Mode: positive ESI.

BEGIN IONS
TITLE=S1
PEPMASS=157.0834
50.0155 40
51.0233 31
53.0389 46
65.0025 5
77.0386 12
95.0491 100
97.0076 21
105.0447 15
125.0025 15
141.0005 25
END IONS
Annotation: Best ion formula, uncertain: C6H14NaO3+. The call may need more than this one scan. Eluted at 4.9 min.

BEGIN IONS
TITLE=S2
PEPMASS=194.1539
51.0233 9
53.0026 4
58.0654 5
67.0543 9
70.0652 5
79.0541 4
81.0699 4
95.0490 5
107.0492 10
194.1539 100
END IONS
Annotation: Best ion formula, uncertain: C12H20NO+. (p = 0.75). Eluted at 4.9 min.
Fragment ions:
- 51.0233: C4H3+ loss of C8H17NO
- 53.0026: C3HO+ loss of C9H19N
- 58.0654: C3H8N+ loss of C9H12O
- 67.0543: C5H7+ loss of C7H13NO
- 70.0652: C4H8N+ loss of C8H12O
- 79.0541: C6H7+ loss of C6H13NO
- 81.0699: C6H9+ loss of C6H11NO
- 95.0490: C6H7O+ loss of C6H13N
- 107.0492: C7H7O+ loss of C5H13N
- 194.1539: C12H20NO+ (precursor)

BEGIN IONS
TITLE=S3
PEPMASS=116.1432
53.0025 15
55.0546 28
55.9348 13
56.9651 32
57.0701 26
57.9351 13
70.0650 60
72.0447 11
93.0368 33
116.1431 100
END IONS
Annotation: Precursor loses C3H9N to 57.0701. Low-mass fragments fit 57.0701 C4H9+. Eluted at 4.9 min.

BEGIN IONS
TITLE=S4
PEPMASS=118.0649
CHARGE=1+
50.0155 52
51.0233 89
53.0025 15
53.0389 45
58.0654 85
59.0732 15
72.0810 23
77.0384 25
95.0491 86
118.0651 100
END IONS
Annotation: The ion is C8H8N+. Eluted at 5.0 min.

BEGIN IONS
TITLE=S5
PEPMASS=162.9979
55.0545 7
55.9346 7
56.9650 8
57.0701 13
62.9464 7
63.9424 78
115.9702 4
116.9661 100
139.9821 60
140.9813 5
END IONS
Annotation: Reads as inorganic or metal-containing ion. (p = 0.80). Eluted at 5.0 min.

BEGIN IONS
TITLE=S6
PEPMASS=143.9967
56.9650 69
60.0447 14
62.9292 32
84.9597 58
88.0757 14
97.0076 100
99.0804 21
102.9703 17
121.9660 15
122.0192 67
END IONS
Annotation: Unassigned. Eluted at 4.8 min.

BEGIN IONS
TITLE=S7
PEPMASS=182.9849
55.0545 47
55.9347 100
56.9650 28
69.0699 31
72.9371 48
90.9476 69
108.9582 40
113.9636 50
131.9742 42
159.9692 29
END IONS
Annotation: Reads as inorganic or metal-containing ion. (p = 0.80). Eluted at 5.0 min.

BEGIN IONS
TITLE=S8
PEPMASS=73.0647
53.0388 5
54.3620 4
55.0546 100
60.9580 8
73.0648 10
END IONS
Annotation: C4H9O+; most likely C4H8O as [M+H]+. No structure assigned. (p = 0.95). Eluted at 5.0 min.
Ranked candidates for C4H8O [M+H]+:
- Tetrahydrofuran, C1CCOC1 (0.34)
- Butanone, CCC(C)=O (0.08)
- 2-methylpropanal, CC(C)C=O (0.06)
- Cyclobutanol, OC1CCC1 (0.03)
- something else (0.49)
Fragment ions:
- 55.0546: C4H7+ loss of H2O
- 73.0648: C4H9O+ (precursor)

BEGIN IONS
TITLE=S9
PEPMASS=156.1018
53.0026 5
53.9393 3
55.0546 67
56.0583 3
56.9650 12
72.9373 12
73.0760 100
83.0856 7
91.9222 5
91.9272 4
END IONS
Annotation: Best ion formula, uncertain: C8H14NO2+. Eluted at 4.9 min.

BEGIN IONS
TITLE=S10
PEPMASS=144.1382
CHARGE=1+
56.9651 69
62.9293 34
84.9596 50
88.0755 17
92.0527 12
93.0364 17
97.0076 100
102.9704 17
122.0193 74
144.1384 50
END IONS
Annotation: The ion is C8H18NO+. This scan alone may not settle the call. Some main peaks are unassigned, so the spectrum may be mixed. Eluted at 4.9 min.

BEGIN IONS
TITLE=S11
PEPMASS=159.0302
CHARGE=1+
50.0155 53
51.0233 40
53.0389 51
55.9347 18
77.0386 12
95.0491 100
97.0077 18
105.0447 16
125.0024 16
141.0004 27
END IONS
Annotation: The ion is C6H8NO2S+. Likely class: Benzene and substituted derivatives. What was isolated is the M+1 isotope of that ion. (p = 0.98). Eluted at 5.0 min.

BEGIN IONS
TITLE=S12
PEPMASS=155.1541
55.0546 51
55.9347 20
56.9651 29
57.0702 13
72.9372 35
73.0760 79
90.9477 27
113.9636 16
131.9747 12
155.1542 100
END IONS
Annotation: Best ion formula, uncertain: C9H19N2+. The call may need more than this one scan. Eluted at 4.9 min.

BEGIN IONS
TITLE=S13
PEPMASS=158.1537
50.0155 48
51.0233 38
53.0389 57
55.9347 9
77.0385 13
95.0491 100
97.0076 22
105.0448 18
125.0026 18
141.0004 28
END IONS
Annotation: Best ion formula, uncertain: C9H20NO+. The call may need more than this one scan. Some main peaks are unassigned, so the spectrum may be mixed. Eluted at 4.8 min.

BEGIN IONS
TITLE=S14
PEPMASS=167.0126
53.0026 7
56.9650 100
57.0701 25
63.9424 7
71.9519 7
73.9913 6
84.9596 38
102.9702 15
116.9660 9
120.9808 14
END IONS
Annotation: Reads as inorganic or metal-containing ion. (p = 0.80). Eluted at 5.1 min.

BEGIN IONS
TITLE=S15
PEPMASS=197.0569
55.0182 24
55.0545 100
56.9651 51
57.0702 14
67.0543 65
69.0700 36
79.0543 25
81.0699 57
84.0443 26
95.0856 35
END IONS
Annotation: Best ion formula, uncertain: C8H14KO3+. Another ion of the same compound would help confirm this. (p = 0.70). Eluted at 5.0 min.
Fragment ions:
- 55.0182: C3H3O+ loss of C5H11KO2
- 55.0545: C4H7+ loss of C4H7KO3
- 57.0702: C4H9+ loss of C4H5KO3
- 67.0543: C5H7+ loss of C3H7KO3
- 69.0700: C5H9+ loss of C3H5KO3
- 79.0543: C6H7+ loss of C2H7KO3
- 81.0699: C6H9+ loss of C2H5KO3
- 95.0856: C7H11+ loss of CH3KO3

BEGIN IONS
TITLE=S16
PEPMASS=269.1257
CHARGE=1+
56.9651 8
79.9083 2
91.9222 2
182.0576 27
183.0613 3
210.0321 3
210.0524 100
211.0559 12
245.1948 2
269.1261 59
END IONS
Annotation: [M+Na]+ of C14H18N2O2, probably Hypaphorine, C[N+](C)(C)C(Cc1c[nH]c2ccccc12)C(=O)O. (p = 0.81). Eluted at 4.9 min.
Ranked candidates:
- Hypaphorine, C[N+](C)(C)C(Cc1c[nH]c2ccccc12)C(=O)O as [M+Na]+ (0.81)
- 3-(1H-indol-3-yl)-2-(propylamino)propanoic acid, CCCNC(Cc1c[nH]c2ccccc12)C(=O)O as [M+Na]+ (0.07)
- something else (0.12)
Fragment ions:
- 182.0576: C10H9NNaO+ loss of C4H9NO
- 210.0524: C11H9NNaO2+ loss of C3H9N
- 269.1261: C14H18N2NaO2+ (precursor)

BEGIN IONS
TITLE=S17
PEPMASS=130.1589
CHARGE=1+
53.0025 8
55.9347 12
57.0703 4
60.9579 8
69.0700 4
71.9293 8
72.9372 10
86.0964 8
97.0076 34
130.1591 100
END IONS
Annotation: Best ion formula, uncertain: C8H20N+. This scan alone may not settle the call. Eluted at 4.9 min.

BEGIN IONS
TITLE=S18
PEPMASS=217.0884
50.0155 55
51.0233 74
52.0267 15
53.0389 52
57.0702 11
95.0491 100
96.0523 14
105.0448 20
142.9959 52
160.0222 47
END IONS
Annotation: Low-mass fragments fit 95.0491 C6H7O+, 57.0702 C4H9+, 53.0389 C4H5+, 51.0233 C4H3+. Tentative formulas, best first: C10H17O3S+ (score 0.14, explains 52%). Eluted at 4.9 min.

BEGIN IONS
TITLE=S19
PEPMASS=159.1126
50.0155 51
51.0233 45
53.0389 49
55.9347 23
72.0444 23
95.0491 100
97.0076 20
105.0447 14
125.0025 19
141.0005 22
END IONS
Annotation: Best ion formula, uncertain: C7H15N2O2+. (p = 0.59). Eluted at 4.8 min.
Fragment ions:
- 50.0155: C4H2+•
- 51.0233: C4H3+ loss of C3H12N2O2
- 53.0389: C4H5+ loss of C3H10N2O2
- 72.0444: C3H6NO+ loss of C4H9NO
- 95.0491: C6H7O+ loss of CH8N2O

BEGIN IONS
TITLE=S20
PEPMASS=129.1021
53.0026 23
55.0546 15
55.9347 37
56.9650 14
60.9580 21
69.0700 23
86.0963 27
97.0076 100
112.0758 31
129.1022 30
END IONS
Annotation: C6H13N2O+; most likely C6H12N2O as [M+H]+. No structure assigned. Some main peaks are unassigned, so the spectrum may be mixed. Eluted at 4.8 min.

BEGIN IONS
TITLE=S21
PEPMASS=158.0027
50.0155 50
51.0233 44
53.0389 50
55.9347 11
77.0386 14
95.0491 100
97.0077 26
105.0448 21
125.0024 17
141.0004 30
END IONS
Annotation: Unassigned. Eluted at 5.0 min.

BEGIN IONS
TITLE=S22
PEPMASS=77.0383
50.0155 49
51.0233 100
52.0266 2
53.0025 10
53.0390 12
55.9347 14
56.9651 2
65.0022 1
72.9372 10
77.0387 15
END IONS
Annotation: Best ion formula, uncertain: C6H5+. (p = 0.67). Eluted at 4.9 min.
Ranked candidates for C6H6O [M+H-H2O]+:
- Phenol, Oc1ccccc1 (0.40)
- something else (0.60)
Fragment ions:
- 50.0155: C4H2+•
- 51.0233: C4H3+ loss of C2H2
- 77.0387: C6H5+ (precursor)

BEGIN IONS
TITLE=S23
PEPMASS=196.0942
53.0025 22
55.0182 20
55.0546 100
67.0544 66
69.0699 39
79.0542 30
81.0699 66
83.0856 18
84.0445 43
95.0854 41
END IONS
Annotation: Best ion formula, uncertain: C8H15NNaO3+. Another ion of the same compound would help confirm this. (p = 0.61). Eluted at 4.9 min.
Fragment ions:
- 53.0025: C3HO+ loss of C5H14NNaO2
- 55.0182: C3H3O+ loss of C5H12NNaO2
- 55.0546: C4H7+ loss of C4H8NNaO3
- 67.0544: C5H7+ loss of C3H8NNaO3
- 69.0699: C5H9+ loss of C3H6NNaO3
- 79.0542: C6H7+ loss of C2H8NNaO3
- 81.0699: C6H9+ loss of C2H6NNaO3
- 83.0856: C6H11+ loss of C2H4NNaO3
- 84.0445: C4H6NO+ loss of C4H9NaO2
- 95.0854: C7H11+ loss of CH4NNaO3

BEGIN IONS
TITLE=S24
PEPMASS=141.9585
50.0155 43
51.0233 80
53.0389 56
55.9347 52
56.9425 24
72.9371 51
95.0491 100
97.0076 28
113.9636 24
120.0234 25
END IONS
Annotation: Probably not a sample metabolite as such: iron adduct ion, FeC3H4NO2+. (p = 0.97). Eluted at 5.0 min.

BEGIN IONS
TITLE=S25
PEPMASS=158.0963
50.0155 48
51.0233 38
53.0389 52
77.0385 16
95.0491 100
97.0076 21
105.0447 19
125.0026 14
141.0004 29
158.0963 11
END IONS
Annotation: Best ion formula, uncertain: C11H12N+. The call may need more than this one scan. Some main peaks are unassigned, so the spectrum may be mixed. Eluted at 4.9 min.

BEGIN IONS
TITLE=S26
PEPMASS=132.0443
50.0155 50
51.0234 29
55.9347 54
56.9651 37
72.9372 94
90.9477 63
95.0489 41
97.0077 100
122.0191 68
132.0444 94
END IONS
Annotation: Best ion formula, uncertain: C8H6NO+. The call may need more than this one scan. Some main peaks are unassigned, so the spectrum may be mixed. Eluted at 4.9 min.

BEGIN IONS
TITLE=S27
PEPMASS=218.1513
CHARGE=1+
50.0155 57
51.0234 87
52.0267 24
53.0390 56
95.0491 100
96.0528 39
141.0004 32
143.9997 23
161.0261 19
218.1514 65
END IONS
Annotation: C12H21NNaO+; most likely C12H21NO as [M+Na]+. No structure assigned. Another ion of the same compound would help confirm this. (p = 0.73). Eluted at 4.9 min.
Fragment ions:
- 50.0155: C4H2+•
- 51.0234: C4H3+ loss of C8H18NNaO
- 53.0390: C4H5+ loss of C8H16NNaO
- 95.0491: C6H7O+ loss of C6H14NNa
- 218.1514: C12H21NNaO+ (precursor)

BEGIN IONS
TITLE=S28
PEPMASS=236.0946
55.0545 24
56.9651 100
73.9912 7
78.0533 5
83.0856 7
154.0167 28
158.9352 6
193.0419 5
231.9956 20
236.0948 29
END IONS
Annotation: Low-mass fragments fit 83.0856 C6H11+, 55.0545 C4H7+. Eluted at 5.0 min.

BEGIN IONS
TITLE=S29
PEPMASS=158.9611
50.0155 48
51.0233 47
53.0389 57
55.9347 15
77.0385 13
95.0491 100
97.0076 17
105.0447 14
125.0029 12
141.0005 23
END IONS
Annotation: Probably not a sample metabolite as such: iron adduct ion, FeC3H5NO3+. This scan alone may not settle the call. (p = 0.95). Eluted at 5.0 min.

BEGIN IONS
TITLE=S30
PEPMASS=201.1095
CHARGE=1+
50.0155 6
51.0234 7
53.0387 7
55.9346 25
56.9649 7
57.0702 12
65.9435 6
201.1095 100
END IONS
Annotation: Reads as inorganic or metal-containing ion. This scan alone may not settle the call. (p = 0.78). Eluted at 4.8 min.

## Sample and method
Organism: Homo sapiens
Acquired on: Q Exactive
Study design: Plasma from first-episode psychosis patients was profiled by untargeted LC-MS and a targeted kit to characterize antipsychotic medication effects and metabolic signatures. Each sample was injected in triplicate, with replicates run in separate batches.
Material: plasma
Clinical group: first episode psychosis
Data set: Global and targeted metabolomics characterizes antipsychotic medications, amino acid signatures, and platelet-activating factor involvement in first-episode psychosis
